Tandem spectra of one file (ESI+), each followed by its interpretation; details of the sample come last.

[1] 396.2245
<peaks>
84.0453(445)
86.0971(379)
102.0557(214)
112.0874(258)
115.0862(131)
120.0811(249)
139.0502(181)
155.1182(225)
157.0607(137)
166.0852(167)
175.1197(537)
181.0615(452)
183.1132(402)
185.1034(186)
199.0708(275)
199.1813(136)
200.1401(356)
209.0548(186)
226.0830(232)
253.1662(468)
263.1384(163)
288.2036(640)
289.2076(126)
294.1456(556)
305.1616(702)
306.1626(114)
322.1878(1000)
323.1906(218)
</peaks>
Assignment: Losses from the precursor: C3H9NO2 to 305.1616. Fragments with one fitting formula: 157.0607 C6H9N2O3+, 139.0502 C6H7N2O2+, 120.0811 C8H10N+, 115.0862 C5H11N2O+, 102.0557 C4H8NO2+, 86.0971 C5H12N+, 84.0453 C4H6NO+. Possible markers: 120.0811 (phenylalanine immonium), 86.0971 (leucine or isoleucine immonium), 84.0453 (glutamate or glutamine fragment). Tentative formulas, best first: C18H30N5O5+, score 0.19. Elutes at 4.0 min.

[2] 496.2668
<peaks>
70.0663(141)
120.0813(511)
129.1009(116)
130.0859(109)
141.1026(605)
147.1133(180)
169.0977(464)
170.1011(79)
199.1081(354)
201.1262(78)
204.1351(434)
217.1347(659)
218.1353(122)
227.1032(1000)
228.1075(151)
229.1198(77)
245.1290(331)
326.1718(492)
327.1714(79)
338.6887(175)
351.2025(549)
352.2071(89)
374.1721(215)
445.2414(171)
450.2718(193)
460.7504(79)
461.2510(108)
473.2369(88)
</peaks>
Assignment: Fragments with one fitting formula: 169.0977 C8H13N2O2+, 147.1133 C6H15N2O2+, 120.0813 C8H10N+. Possible markers: 120.0813 (phenylalanine immonium). Tentative formulas, best first: C24H38N3O8+, score 0.12. Elutes at 4.1 min.

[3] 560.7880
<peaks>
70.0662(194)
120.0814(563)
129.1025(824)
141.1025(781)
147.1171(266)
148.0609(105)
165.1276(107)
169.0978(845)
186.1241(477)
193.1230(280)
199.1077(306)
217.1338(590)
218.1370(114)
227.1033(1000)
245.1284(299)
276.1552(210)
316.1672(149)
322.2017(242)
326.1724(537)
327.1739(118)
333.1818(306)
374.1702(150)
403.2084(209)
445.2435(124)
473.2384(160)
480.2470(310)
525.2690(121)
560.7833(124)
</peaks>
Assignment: Fragments with one fitting formula: 169.0978 C8H13N2O2+, 147.1171 C11H15+, 120.0814 C8H10N+, 70.0662 C4H8N+. Possible markers: 120.0814 (phenylalanine immonium), 70.0662 (proline immonium). Elutes at 4.1 min.

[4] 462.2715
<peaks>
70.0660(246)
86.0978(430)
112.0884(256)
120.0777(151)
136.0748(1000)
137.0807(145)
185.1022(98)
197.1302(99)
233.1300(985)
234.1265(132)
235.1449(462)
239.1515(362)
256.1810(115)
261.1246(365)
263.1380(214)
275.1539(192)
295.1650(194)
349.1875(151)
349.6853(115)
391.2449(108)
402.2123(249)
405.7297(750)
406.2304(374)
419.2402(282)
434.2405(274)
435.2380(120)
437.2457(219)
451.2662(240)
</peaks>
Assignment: Losses from the precursor: C2H4 to 434.2405. Fragments with one fitting formula: 70.0660 C4H8N+. Possible markers: 70.0660 (proline immonium). Elutes at 4.1 min.

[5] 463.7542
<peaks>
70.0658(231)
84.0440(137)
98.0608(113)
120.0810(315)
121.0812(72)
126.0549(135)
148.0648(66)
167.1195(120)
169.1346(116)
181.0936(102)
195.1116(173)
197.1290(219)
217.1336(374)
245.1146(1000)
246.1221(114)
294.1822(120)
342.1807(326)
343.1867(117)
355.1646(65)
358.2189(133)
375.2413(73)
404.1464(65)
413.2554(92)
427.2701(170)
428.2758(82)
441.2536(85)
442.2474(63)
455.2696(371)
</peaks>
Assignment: Fragments with one fitting formula: 169.1346 C9H17N2O+, 120.0810 C8H10N+, 98.0608 C5H8NO+, 84.0440 C4H6NO+, 70.0658 C4H8N+. Possible markers: 120.0810 (phenylalanine immonium), 70.0658 (proline immonium). Elutes at 4.2 min.

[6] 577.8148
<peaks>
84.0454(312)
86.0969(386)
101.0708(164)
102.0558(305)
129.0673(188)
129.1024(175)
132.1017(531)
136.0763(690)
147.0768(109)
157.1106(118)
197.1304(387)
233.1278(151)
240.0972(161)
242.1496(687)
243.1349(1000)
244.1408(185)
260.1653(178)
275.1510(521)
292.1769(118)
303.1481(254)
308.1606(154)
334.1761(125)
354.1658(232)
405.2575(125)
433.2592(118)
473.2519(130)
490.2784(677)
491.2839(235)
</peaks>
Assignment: Fragments with one fitting formula: 147.0768 C5H11N2O3+, 136.0763 C8H10NO+, 102.0558 C4H8NO2+, 101.0708 C4H9N2O+, 86.0969 C5H12N+, 84.0454 C4H6NO+. Possible markers: 136.0763 (tyrosine immonium), 86.0969 (leucine or isoleucine immonium), 84.0454 (glutamate or glutamine fragment). Elutes at 4.2 min.

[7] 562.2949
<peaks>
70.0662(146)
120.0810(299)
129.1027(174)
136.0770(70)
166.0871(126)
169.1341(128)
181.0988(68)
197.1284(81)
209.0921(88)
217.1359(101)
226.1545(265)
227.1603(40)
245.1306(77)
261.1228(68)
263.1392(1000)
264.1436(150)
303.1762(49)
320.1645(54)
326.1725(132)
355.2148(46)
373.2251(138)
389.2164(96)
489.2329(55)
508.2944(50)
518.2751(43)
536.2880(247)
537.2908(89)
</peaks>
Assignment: Fragments with one fitting formula: 169.1341 C9H17N2O+, 129.1027 C6H13N2O+, 120.0810 C8H10N+. Possible markers: 120.0810 (phenylalanine immonium). Elutes at 4.2 min.

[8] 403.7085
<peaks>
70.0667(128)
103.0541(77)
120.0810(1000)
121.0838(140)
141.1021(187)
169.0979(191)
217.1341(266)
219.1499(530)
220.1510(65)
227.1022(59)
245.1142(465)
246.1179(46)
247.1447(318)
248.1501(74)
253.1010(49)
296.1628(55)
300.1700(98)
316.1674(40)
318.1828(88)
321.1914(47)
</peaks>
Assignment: Fragments with one fitting formula: 169.0979 C8H13N2O2+, 120.0810 C8H10N+, 103.0541 C8H7+. Possible markers: 120.0810 (phenylalanine immonium). Elutes at 4.2 min.

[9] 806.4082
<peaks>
120.0814(72) C8H10N+
169.0978(63) C8H13N2O2+
217.1343(136) C13H17N2O+
219.1492(70) C13H19N2O+
245.1145(1000)
246.1175(128)
247.1447(114) C14H19N2O2+
316.1664(92) C17H22N3O3+
318.1823(103) C17H24N3O3+
392.1833(87)
415.2338(67)
489.2351(455) C24H33N4O7+
490.2391(132)
534.3069(59)
560.2719(141)
561.2752(46)
562.3022(100)
806.4077(183) precursor
</peaks>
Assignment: [M+H]+ of C41H55N7O10; a weak lead is CC(NC(=O)C(NC(=O)C(N)Cc1ccccc1)C(C)C)C(=O)N1CCCC1C(=O)NC(Cc1ccccc1)C(=O)N1CCCC1C(=O)NC(CCC(=O)O)C(=O)O or something close to it. Class: Carboxylic acids and derivatives. Confidence 0.60. Elutes at 4.2 min.
Candidates for C41H55N7O10 [M+H]+, with the chance of each: CC(NC(=O)C(NC(=O)C(N)Cc1ccccc1)C(C)C)C(=O)N1CCCC1C(=O)NC(Cc1ccccc1)C(=O)N1CCCC1C(=O)NC(CCC(=O)O)C(=O)O 60%; none of these 40%

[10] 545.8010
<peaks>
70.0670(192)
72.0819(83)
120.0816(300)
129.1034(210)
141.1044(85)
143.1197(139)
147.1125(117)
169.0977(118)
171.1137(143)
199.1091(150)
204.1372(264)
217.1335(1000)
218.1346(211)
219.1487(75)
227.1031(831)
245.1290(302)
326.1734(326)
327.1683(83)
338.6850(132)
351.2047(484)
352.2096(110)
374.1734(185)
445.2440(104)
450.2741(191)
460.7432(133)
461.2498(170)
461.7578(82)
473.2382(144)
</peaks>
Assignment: Fragments with one fitting formula: 147.1125 C6H15N2O2+, 129.1034 C6H13N2O+, 120.0816 C8H10N+. Possible markers: 120.0816 (phenylalanine immonium). Elutes at 4.2 min.

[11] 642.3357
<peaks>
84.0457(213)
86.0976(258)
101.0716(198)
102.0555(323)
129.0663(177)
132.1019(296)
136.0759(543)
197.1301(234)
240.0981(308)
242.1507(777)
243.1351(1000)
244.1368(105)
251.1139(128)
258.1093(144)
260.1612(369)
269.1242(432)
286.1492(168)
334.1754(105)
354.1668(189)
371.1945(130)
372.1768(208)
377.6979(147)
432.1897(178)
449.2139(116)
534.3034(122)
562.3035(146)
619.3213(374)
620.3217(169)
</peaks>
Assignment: Fragments with one fitting formula: 129.0663 C5H9N2O2+, 102.0555 C4H8NO2+, 101.0716 C4H9N2O+. Elutes at 4.2 min.

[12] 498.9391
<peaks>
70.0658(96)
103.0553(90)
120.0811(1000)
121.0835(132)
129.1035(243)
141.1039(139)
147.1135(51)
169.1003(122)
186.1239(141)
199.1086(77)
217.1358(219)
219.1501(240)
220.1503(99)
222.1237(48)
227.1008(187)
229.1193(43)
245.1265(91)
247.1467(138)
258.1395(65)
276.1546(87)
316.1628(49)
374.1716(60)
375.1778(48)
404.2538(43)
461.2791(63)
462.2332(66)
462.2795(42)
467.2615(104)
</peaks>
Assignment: Fragments with one fitting formula: 147.1135 C6H15N2O2+, 120.0811 C8H10N+, 103.0553 C8H7+, 70.0658 C4H8N+. Possible markers: 120.0811 (phenylalanine immonium). Elutes at 4.3 min.

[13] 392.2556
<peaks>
86.0975(137) C5H12N+
120.0811(1000) C8H10N+
121.0846(110)
233.1654(220) C14H21N2O+ loss of C7H13NO3
245.1856(57) C12H25N2O3+ loss of C9H9NO
</peaks>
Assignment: [M+H]+ of C21H33N3O4; a weak lead is Phe-Leu-Ile, CCC(C)C(NC(=O)C(CC(C)C)NC(=O)C(N)Cc1ccccc1)C(=O)O or something close to it. Class: Polypeptides. Confidence 0.53. Elutes at 4.3 min.

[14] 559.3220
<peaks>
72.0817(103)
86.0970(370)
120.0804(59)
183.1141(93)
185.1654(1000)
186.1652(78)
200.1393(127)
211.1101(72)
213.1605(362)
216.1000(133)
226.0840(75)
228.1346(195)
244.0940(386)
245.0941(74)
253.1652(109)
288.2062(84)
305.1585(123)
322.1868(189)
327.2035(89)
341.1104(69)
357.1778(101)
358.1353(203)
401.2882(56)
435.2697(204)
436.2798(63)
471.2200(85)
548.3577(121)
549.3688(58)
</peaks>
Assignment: Fragments with one fitting formula: 120.0804 C8H10N+, 86.0970 C5H12N+, 72.0817 C4H10N+. Possible markers: 86.0970 (leucine or isoleucine immonium). Elutes at 4.3 min.

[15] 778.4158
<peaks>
136.0757(1000) C8H10NO+
169.1357(165)
181.0987(302) C9H13N2O2+
197.1268(197) C8H15N5O+•
240.0987(296)
245.1851(133)
249.1608(773) C14H21N2O2+
250.1612(138)
258.1081(522)
277.1533(750)
278.1578(152)
292.1305(763)
353.1819(183)
355.2323(169)
371.1945(418) C16H27N4O6+
373.2455(157) C17H33N4O5+
406.1982(531)
421.1724(481)
422.1736(151)
423.2269(360)
534.2531(567) C31H36NO7+
535.2552(231)
568.3398(154)
568.8354(197)
619.3459(205) C30H47N6O8+ loss of C10H9NO
647.3411(417) C31H47N6O9+ loss of C9H9N
769.4433(200)
778.4268(624)
</peaks>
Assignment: [M+H]+ of C40H55N7O9; a weak lead is CCC(C)C(N)C(=O)NC(C(=O)NC(Cc1ccc(O)cc1)C(=O)N1CCCC1C(=O)NC(Cc1c[nH]c2ccccc12)C(=O)NC(C(=O)O)C(C)O)C(C)C or something close to it. This scan alone may not settle the call. Confidence 0.51. Elutes at 4.3 min.
Candidates for C40H55N7O9 [M+H]+, with the chance of each: CCC(C)C(N)C(=O)NC(C(=O)NC(Cc1ccc(O)cc1)C(=O)N1CCCC1C(=O)NC(Cc1c[nH]c2ccccc12)C(=O)NC(C(=O)O)C(C)O)C(C)C 19%; none of these 81%

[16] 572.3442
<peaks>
70.0666(79)
120.0811(87) C8H10N+
126.0553(90) C6H8NO2+
169.1338(300) C9H17N2O+
195.1125(55)
197.1290(272) C10H17N2O2+
217.1333(193) C13H17N2O+
245.1287(195) C14H17N2O2+
279.1713(172) C15H23N2O3+
294.1818(40) C15H24N3O3+
342.1831(60) C19H24N3O3+
360.1923(73) C19H26N3O4+
376.2241(362) C20H30N3O4+ loss of C10H16N2O2
377.2275(82)
473.2768(1000) C25H37N4O5+ loss of C5H9NO
474.2790(320)
475.2825(44)
572.3450(129) precursor
</peaks>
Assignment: [M+H]+ of C30H45N5O6; a weak lead is CC(C)CC(NC(=O)C(Cc1ccccc1)NC(=O)C1CCCN1C(=O)C1CCCN1C(=O)C(N)C(C)C)C(=O)O or something close to it. Class: Polypeptides. Confidence 0.55. Elutes at 4.4 min.
Candidates for C30H45N5O6 [M+H]+, with the chance of each: CC(C)CC(NC(=O)C(Cc1ccccc1)NC(=O)C1CCCN1C(=O)C1CCCN1C(=O)C(N)C(C)C)C(=O)O 55%; CCC(C)C(NC(=O)C(Cc1ccccc1)NC(=O)C1CCCN1C(=O)C1CCCN1C(=O)C(N)C(C)C)C(=O)O (in silico) 5%; none of these 40%

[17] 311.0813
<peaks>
92.0501(180) C6H6N+
108.0449(360) C6H6NO+
141.0532(51)
154.0616(114) C6H8N3O2+ loss of C6H7NO2S
155.0689(87)
156.0116(397) C6H6NO2S+ loss of C6H9N3O2
156.0771(1000) C6H10N3O2+ loss of C6H5NO2S
157.0791(65)
173.0589(85)
218.0245(78) C6H8N3O4S+ loss of C6H7N
230.0795(46)
245.1042(118) C12H13N4O2+ loss of H2O2S
311.0811(208) precursor
</peaks>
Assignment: Likely Sulfadimethoxine, COc1cc(NS(=O)(=O)c2ccc(N)cc2)nc(OC)n1 (C12H14N4O4S, [M+H]+). Confidence 0.79. Elutes at 4.4 min.
Candidates for C12H14N4O4S [M+H]+, with the chance of each: Sulfadimethoxine, COc1cc(NS(=O)(=O)c2ccc(N)cc2)nc(OC)n1 79%; sulphamoprine, COc1cc(OC)nc(NS(=O)(=O)c2ccc(N)cc2)n1 9%; Sulfadoxine, COc1ncnc(NS(=O)(=O)c2ccc(N)cc2)c1OC 5%; none of these 7%

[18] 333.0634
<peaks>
105.0332(255) C7H5O+
149.0599(1000) C9H9O2+ loss of C3H5N4NaO2S
150.0674(77) C7H8N3O+ loss of C5H6NNaO3S
330.1677(79)
331.1628(51)
333.0644(219) precursor
</peaks>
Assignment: Likely Sulfadimethoxine, COc1cc(NS(=O)(=O)c2ccc(N)cc2)nc(OC)n1 (C12H14N4O4S, [M+Na]+). Another ion of the same compound would help confirm this. Confidence 0.71. Elutes at 4.4 min.

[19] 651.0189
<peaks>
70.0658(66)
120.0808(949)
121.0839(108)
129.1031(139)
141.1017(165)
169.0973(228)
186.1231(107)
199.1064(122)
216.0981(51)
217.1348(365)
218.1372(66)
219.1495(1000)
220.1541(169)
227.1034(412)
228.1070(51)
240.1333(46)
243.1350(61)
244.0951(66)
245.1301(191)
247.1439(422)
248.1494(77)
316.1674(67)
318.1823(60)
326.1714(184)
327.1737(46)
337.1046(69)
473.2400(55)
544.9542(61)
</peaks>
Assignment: Fragments with one fitting formula: 129.1031 C6H13N2O+, 120.0808 C8H10N+, 70.0658 C4H8N+. Possible markers: 120.0808 (phenylalanine immonium). Elutes at 4.5 min.

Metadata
Source given for the study: food metagenome
Acquired on: maXis
Method: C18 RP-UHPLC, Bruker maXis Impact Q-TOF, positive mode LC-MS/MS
Material: food and beverage
Extract: ethanol
Title: Global Foodomics dataset 3500
Tags: food
